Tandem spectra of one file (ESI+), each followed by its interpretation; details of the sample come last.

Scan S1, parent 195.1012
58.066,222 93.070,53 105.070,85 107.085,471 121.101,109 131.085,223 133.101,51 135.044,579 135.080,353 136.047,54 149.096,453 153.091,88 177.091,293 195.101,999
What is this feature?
Likely formula C11H14O3 ([M+H]+, ion C11H15O3+). Confidence 0.89. RT = 1.2 min.
Chance of each structure for C11H14O3 [M+H]+: 0.19 Galiellalactone, CC1C=C2C(=O)OC3CCC(C1)C23O | 0.06 Dehydrololiolide, (R)-, CC1(C)CC(=O)CC2(C)OC(=O)C=C12 | 0.04 4a,5-dimethyl-4,5,6,7-tetrahydroisochromene-1,3-dione, CC1CCC=C2C(=O)OC(=O)CC21C | 0.03 8-methyl-2-oxatricyclo[6.3.0.01,5]undecane-3,9-dione, CC12CCC3CC(=O)OC31CCC2=O | 0.68 not listed
Peak formulas, by exact mass: 93.070 = C7H9+ | 105.070 = C8H9+ (loss of C3H6O3) | 107.085 = C8H11+ (loss of C3H4O3) | 121.101 = C9H13+ (loss of C2H2O3) | 131.085 = C10H11+ (loss of CH2O2 + H2O) | 133.101 = C10H13+ (loss of CH2O3) | 135.044 = C8H7O2+ (loss of C3H8O) | 135.080 = C9H11O+ (loss of C2H4O2) | 149.096 = C10H13O+ (loss of CH2O2) | 153.091 = C9H13O2+ (loss of C2H2O) | 177.091 = C11H13O2+ (loss of H2O) | 195.101 = precursor

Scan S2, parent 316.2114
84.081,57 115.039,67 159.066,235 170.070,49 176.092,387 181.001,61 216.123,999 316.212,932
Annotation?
[M+H]+ of C16H29NO5; best candidate, uncertain: COC(=O)CCC(=O)OCCN1C(C)(C)CC(O)CC1(C)C. Confidence 0.64. RT = 1.3 min.
Chance of each structure for C16H29NO5 [M+H]+: 0.64 COC(=O)CCC(=O)OCCN1C(C)(C)CC(O)CC1(C)C | 0.06 C=C(CC(=O)OC)OOCCN1C(C)(C)CC(O)CC1(C)C | 0.03 COC(=O)CCC(=O)OCCN1C(C)(C)CCC(O)C1(C)C | 0.27 not listed
Peak formulas, by exact mass: 84.081 = C5H10N+ | 115.039 = C5H7O3+ | 159.066 = C7H11O4+ | 176.092 = C7H14NO4+ | 216.123 = C10H18NO4+ | 316.212 = precursor

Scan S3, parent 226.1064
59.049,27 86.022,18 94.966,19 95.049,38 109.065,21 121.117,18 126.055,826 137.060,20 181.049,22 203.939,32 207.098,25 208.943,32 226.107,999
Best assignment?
Fragments with one fitting formula: 126.055 C6H8NO2+. Candidate ion formulas, none certain: C11H16NO4+, score 0.30. RT = 1.3 min

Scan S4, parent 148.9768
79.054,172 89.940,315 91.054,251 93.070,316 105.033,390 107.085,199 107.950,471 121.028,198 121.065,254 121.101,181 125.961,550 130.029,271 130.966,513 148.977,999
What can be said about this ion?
Probably not a sample metabolite as such: iron adduct ion, FeC2H7NO3+. Confidence 0.97. RT = 1.4 min

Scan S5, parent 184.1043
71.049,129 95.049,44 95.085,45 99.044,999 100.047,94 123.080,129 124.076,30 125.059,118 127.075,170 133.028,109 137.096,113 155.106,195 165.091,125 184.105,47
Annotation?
Composition C10H15O3+; not identified further. The selected precursor is its M+1 isotope peak. Confidence 0.94. RT = 1.4 min

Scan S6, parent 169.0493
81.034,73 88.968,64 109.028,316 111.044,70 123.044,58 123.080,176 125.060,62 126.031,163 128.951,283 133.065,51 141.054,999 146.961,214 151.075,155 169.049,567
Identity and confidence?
Likely formula C8H8O4 ([M+H]+, ion C8H9O4+). Confidence 0.79. RT = 1.4 min.
Chance of each structure for C8H8O4 [M+H]+: 0.30 2,6-Dimethoxyquinone, COC1=CC(=O)C=C(OC)C1=O | 0.17 2,5-Dimethoxy-1,4-benzoquinone, COC1=CC(=O)C(OC)=CC1=O | 0.09 4,5-dimethoxycyclohexa-3,5-diene-1,2-dione, COC1=CC(=O)C(=O)C=C1OC | 0.05 3,5-dimethoxycyclohexa-3,5-diene-1,2-dione, COC1=CC(=O)C(=O)C(OC)=C1 | 0.39 not listed
Peak formulas, by exact mass: 81.034 = C5H5O+ (loss of C3H4O3) | 109.028 = C6H5O2+ (loss of C2H4O2) | 111.044 = C6H7O2+ (loss of C2H2O2) | 123.044 = C7H7O2+ (loss of CH2O2) | 125.060 = C7H9O2+ (loss of CO2) | 126.031 = C6H6O3+• | 141.054 = C7H9O3+ (loss of CO) | 169.049 = precursor

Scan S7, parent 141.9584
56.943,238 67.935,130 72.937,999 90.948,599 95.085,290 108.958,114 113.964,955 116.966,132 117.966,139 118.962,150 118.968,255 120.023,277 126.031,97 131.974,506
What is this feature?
Likely inorganic or metal-containing ion. Confidence 0.80. RT = 1.4 min

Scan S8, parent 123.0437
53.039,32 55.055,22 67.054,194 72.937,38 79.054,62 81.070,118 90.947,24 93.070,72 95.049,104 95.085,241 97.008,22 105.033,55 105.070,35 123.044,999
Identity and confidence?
Likely formula C7H6O2 ([M+H]+, ion C7H7O2+). RT = 1.5 min

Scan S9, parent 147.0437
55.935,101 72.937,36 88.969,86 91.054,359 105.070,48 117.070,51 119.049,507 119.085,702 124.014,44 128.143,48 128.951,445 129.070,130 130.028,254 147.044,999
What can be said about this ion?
Composition C9H7O2+; not identified further. RT = 1.5 min

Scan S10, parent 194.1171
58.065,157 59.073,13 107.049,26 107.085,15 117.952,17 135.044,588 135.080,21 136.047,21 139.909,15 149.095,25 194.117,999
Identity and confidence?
Likely formula C11H16NO2 ([M]+, ion C11H16NO2+). Confidence 0.87. RT = 1.6 min.
Chance of each structure for C11H16NO2 [M]+: 0.53 (4-carboxyphenyl)methyl-trimethylazanium, C[N+](C)(C)Cc1ccc(C(=O)O)cc1 | 0.06 (3-carboxyphenyl)methyl-trimethylazanium, C[N+](C)(C)Cc1cccc(C(=O)O)c1 | 0.41 not listed
Peak formulas, by exact mass: 58.065 = C3H8N+ | 107.049 = C7H7O+ (loss of C4H9NO) | 135.044 = C8H7O2+ (loss of C3H9N) | 149.095 = C10H13O+ (loss of CH3NO) | 194.117 = precursor

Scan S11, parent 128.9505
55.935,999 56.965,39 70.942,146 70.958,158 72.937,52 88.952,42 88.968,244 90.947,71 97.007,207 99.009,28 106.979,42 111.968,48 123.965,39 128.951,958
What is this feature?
Likely inorganic or metal-containing ion. Confidence 0.80. RT = 1.6 min

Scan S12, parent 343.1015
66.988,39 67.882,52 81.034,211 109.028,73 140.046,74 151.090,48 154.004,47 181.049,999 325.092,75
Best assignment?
[M+H-H2O]+ of C15H20O10; a weak lead is COc1cc(C(=O)OCC2OC(O)C(O)C(O)C2O)cc(OC)c1O or something close to it. Class: Tannins. Confidence 0.57. RT = 1.6 min.
Chance of each structure for C15H20O10 [M+H-H2O]+: 0.57 COc1cc(C(=O)OCC2OC(O)C(O)C(O)C2O)cc(OC)c1O | 0.05 Benzoic acid + 1O, 2MeO, O-Hex, COc1cc(C(=O)OC2OC(CO)C(O)C(O)C2O)cc(OC)c1O | 0.38 not listed
Peak formulas, by exact mass: 81.034 = C5H5O+ | 109.028 = C6H5O2+ | 181.049 = C9H9O4+ | 325.092 = C15H17O8+ (loss of H2O)

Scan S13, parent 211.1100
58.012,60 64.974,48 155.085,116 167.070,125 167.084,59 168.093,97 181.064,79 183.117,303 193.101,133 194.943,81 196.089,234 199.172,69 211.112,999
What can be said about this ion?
Likely formula C15H14O ([M+H]+, ion C15H15O+). Confidence 0.78. RT = 1.6 min.
Peak formulas, by exact mass: 155.085 = C12H11+ (loss of C3H4O) | 168.093 = C13H12+• | 181.064 = C13H9O+ (loss of C2H6) | 183.117 = C14H15+ (loss of CO) | 193.101 = C15H13+ (loss of H2O) | 196.089 = C14H12O+• | 211.112 = precursor

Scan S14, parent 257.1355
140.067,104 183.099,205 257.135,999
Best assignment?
Likely formula C11H22O5 ([M+Na]+, ion C11H22NaO5+). This scan alone may not settle the call. Confidence 0.86. RT = 1.7 min.
Peak formulas, by exact mass: 183.099 = C8H16NaO3+ (loss of C3H6O2) | 257.135 = precursor

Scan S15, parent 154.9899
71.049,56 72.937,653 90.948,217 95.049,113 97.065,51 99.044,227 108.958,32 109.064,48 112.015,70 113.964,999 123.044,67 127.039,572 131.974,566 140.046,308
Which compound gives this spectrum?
Likely inorganic or metal-containing ion. Confidence 0.80. RT = 1.7 min

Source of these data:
Source: Homo sapiens
Instrument: Q Exactive
Extract: ethanol-water (9:1)
Method: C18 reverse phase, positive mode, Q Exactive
Material: stool
Time: visit 2
Treatment: sleep restriction/sleep loss
Project: ONR Primary - Stool
Keywords: metabolomics, GNPS, Humans, Sleep
MassIVE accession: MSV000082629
